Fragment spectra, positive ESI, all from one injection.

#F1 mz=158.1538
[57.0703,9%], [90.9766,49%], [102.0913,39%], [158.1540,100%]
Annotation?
C9H20NO+; most likely C9H19NO as [M+H]+. No structure assigned. Retention time: 11.3 min.

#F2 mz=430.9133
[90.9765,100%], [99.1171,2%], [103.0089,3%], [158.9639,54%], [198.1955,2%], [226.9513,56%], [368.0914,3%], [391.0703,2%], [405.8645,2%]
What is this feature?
Reads as salt cluster ion (C6H6O12Na7+). Retention time: 11.4 min.

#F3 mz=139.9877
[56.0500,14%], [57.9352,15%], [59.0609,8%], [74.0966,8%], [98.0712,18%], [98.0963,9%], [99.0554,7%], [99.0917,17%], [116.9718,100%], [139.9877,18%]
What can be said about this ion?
Reads as nickel adduct ion (NiC4H6N2+). Retention time: 11.5 min.

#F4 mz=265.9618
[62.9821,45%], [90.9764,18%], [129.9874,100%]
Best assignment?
Reads as inorganic or metal-containing ion. Retention time: 11.5 min.

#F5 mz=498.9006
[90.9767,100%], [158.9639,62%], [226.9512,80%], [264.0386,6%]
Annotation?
Reads as salt cluster ion (C7H3O10F6Na6+). Retention time: 11.6 min.

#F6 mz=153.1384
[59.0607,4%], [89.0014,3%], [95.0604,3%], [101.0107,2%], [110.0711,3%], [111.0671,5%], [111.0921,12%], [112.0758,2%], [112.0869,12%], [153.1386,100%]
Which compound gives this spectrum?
The ion is C9H17N2+. A better scan would help confirm this. Retention time: 11.6 min.

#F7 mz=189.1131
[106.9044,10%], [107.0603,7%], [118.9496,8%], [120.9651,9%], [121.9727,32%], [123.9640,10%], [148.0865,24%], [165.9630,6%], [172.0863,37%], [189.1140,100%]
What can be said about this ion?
The ion is C10H13N4+. Retention time: 11.6 min.

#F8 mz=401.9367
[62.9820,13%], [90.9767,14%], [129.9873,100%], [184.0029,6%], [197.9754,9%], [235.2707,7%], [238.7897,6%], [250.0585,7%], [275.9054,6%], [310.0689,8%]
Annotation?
Reads as inorganic or metal-containing ion. Retention time: 11.6 min.

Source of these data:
MS platform: Q Exactive
Study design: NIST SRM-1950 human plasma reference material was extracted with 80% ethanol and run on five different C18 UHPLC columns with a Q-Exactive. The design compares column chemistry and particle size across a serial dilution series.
Method: Kinetex 1.3 um C18
Run type: blank
Title: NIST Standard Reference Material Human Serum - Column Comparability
